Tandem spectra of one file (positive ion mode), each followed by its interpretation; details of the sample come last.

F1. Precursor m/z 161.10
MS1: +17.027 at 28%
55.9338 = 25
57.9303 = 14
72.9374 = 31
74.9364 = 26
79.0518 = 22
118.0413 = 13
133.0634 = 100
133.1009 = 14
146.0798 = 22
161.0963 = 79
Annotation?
Likely inorganic or metal-containing ion. This scan alone may not settle the call. Confidence 0.78. Elutes at 574 s.

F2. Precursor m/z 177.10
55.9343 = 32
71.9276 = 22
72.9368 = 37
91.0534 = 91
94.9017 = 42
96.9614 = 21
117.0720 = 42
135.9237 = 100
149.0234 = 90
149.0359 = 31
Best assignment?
Likely inorganic or metal-containing ion. This scan alone may not settle the call. Confidence 0.78. Elutes at 574 s.

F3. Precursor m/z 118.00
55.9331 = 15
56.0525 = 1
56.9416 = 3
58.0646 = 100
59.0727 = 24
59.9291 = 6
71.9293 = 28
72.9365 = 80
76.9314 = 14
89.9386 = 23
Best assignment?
Likely inorganic or metal-containing ion. Confidence 0.80. Elutes at 574 s.

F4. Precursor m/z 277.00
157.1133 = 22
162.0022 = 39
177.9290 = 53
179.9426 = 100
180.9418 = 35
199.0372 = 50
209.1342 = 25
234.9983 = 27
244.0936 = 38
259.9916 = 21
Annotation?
Likely inorganic or metal-containing ion. This scan alone may not settle the call. Confidence 0.78. Elutes at 574 s.

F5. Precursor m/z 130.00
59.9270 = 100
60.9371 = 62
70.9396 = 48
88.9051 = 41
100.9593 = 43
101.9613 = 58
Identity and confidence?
Likely inorganic or metal-containing ion. Confidence 0.80. Elutes at 574 s.

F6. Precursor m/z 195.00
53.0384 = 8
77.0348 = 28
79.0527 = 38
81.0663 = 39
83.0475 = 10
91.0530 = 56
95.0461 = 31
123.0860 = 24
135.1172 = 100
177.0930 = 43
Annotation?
Unknown. Elutes at 574 s.

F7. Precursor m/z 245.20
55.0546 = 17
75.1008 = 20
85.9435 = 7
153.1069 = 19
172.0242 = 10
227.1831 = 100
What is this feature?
Likely inorganic or metal-containing ion. This scan alone may not settle the call. Confidence 0.78. Elutes at 575 s.

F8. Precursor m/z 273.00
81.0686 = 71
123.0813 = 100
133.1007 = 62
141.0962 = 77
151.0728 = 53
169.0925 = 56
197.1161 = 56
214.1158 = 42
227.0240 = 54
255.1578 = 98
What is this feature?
Likely inorganic or metal-containing ion. This scan alone may not settle the call. Confidence 0.78. Elutes at 575 s.

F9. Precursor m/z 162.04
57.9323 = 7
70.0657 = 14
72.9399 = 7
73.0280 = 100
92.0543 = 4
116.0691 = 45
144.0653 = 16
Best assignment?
Small ions: 73.0280 C3H5O2+. Elutes at 575 s.

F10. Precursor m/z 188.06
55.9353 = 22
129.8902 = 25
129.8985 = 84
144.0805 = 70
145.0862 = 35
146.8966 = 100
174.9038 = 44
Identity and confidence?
Likely inorganic or metal-containing ion. Confidence 0.80. Elutes at 575 s.

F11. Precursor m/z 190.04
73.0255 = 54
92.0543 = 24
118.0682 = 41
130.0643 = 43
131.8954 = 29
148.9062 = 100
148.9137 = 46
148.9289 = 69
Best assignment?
Likely inorganic or metal-containing ion. This scan alone may not settle the call. Confidence 0.78. Elutes at 575 s.

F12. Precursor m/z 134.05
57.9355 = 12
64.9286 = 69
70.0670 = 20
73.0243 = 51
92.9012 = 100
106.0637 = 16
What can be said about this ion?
Likely inorganic or metal-containing ion. This scan alone may not settle the call. Confidence 0.78. Elutes at 576 s.

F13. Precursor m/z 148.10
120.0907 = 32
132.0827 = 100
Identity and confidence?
Likely inorganic or metal-containing ion. This scan alone may not settle the call. Confidence 0.78. Elutes at 576 s.

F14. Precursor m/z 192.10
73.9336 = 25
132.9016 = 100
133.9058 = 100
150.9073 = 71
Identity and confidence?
Likely inorganic or metal-containing ion. This scan alone may not settle the call. Confidence 0.78. Elutes at 576 s.

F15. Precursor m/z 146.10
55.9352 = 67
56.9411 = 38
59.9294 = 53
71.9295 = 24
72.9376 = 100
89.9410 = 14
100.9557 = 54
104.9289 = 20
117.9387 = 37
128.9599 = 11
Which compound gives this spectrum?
Likely inorganic or metal-containing ion. Confidence 0.80. Elutes at 576 s.

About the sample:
Organism or sample type: Mus musculus
Mass spectrometer: ABI Sciex 5600 TripleTOF
Sample: material: serum; genotype: Ahr knockout (Ahr-/-); treatment: none (chow diet); chromatography: Reversed phase; ACQUITY UPLC BEH C18 (100 x 2.1mm,1.7um)
Dataset: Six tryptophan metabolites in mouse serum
